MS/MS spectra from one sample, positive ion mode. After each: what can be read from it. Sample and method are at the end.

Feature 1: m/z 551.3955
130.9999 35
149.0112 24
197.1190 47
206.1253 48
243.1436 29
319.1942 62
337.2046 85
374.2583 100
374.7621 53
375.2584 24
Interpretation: Unknown. It comes off at 658 s.

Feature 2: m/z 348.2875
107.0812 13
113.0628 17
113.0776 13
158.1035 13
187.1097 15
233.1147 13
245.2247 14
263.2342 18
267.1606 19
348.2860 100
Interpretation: Composition C20H39NNaO2+; not identified further. Another ion of the same compound would help confirm this. Much of the strong signal is not assigned to this ion. It comes off at 659 s.

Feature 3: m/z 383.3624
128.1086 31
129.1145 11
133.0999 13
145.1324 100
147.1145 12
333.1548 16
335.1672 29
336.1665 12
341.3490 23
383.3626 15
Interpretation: Ion formula probably C23H47N2O2+. A better scan would help confirm this. It comes off at 661 s.

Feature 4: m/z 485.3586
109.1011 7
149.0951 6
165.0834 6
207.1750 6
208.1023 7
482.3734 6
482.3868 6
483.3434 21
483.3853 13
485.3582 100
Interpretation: By mass alone: 109.1011 C8H13+. It comes off at 673 s.

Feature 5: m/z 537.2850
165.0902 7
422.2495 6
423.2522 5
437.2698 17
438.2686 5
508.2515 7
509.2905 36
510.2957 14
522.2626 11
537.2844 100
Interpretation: Mass differences fit CO to 509.2905. It comes off at 698 s.

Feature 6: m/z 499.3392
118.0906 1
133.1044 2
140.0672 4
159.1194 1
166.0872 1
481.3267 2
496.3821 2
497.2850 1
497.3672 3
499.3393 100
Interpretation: Ion formula probably C29H48NaO5+. It comes off at 708 s.

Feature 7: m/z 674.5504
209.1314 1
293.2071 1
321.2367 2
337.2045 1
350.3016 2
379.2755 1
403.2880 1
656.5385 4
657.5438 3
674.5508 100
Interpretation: Reads as inorganic or metal-containing ion. A better scan would help confirm this. (p = 0.62). It comes off at 713 s.

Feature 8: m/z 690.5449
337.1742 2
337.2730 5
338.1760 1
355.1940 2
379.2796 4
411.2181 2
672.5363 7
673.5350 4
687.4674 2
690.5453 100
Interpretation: Mass differences fit H2O to 672.5363. It comes off at 713 s.

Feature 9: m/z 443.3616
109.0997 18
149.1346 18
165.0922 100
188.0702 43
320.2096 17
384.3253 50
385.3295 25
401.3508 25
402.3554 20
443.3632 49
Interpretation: Mass differences fit C2H2O to 401.3508. It comes off at 713 s.

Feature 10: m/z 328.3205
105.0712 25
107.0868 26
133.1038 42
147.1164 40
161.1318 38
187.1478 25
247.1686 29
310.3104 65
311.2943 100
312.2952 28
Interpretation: Composition C20H42NO2+; not identified further. It comes off at 713 s.

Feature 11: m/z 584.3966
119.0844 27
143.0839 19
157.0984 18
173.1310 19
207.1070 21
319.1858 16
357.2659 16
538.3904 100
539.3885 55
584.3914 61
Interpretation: Mass differences fit CH2O2 to 538.3904. It comes off at 720 s.

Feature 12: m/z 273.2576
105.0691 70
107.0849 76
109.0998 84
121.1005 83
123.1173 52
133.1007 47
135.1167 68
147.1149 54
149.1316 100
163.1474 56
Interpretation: By mass alone: 163.1474 C12H19+, 149.1316 C11H17+, 135.1167 C10H15+, 133.1007 C10H13+, 123.1173 C9H15+, 121.1005 C9H13+, 107.0849 C8H11+, 105.0691 C8H9+. It comes off at 722 s.

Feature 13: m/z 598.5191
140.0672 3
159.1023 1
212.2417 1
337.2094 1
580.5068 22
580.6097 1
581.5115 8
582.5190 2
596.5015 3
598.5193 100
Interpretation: Ion formula probably C39H68NO3+. (p = 0.57). It comes off at 723 s.
Annotated peaks: 580.5068 C39H66NO2+ (H2O lost) | 598.5193 C39H68NO3+ (precursor)

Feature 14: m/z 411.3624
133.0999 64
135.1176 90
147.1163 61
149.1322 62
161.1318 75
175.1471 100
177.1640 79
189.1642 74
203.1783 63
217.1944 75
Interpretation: C29H47O+; most likely C29H46O as [M+H]+. No structure assigned. Likely class: Prenol lipids. (p = 0.83). It comes off at 726 s.
Annotated peaks: 133.0999 C10H13+ | 147.1163 C11H15+ | 149.1322 C11H17+ | 161.1318 C12H17+ | 175.1471 C13H19+ | 177.1640 C13H21+ | 189.1642 C14H21+ | 203.1783 C15H23+ | 217.1944 C16H25+
Candidates for C29H46O [M+H]+, with the chance of each: CC1(C)CCC2CCC3(C)C(=CCC4C5(C)CCC(=O)C(C)(C)C5CCC43C)C2C1: 0.29 | CC1CCC2(C)CCC3(C)C(=CCC4C5(C)CCC(=O)C(C)C5CCC43C)C2C1C: 0.03 | other: 0.68

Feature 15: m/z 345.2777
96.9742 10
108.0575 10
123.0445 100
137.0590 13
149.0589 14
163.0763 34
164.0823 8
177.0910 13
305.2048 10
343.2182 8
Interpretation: Ion formula probably C23H37O2+. (p = 0.55). It comes off at 726 s.
Annotated peaks: 108.0575 C7H8O+• | 123.0445 C7H7O2+ | 137.0590 C8H9O2+ | 149.0589 C9H9O2+ | 177.0910 C11H13O2+
Candidates for C23H36O2 [M+H]+, with the chance of each: 5-((8Z,11Z)-heptadeca-8,11-dien-1-yl)resorcinol, CCCCCC=CCC=CCCCCCCCc1cc(O)cc(O)c1: 0.05 | 4-[(11E,14E)-heptadeca-11,14-dienyl]benzene-1,2-diol, CCC=CCC=CCCCCCCCCCCc1ccc(O)c(O)c1: 0.04 | 4-[(10Z,13Z)-heptadeca-10,13-dienyl]benzene-1,2-diol, CCCC=CCC=CCCCCCCCCCc1ccc(O)c(O)c1: 0.03 | other: 0.88

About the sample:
The study covers: Homo sapiens, Rattus norvegicus
MS platform: maXis
Preparation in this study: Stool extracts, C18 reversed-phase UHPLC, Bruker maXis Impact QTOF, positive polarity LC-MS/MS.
Material: stool
Method: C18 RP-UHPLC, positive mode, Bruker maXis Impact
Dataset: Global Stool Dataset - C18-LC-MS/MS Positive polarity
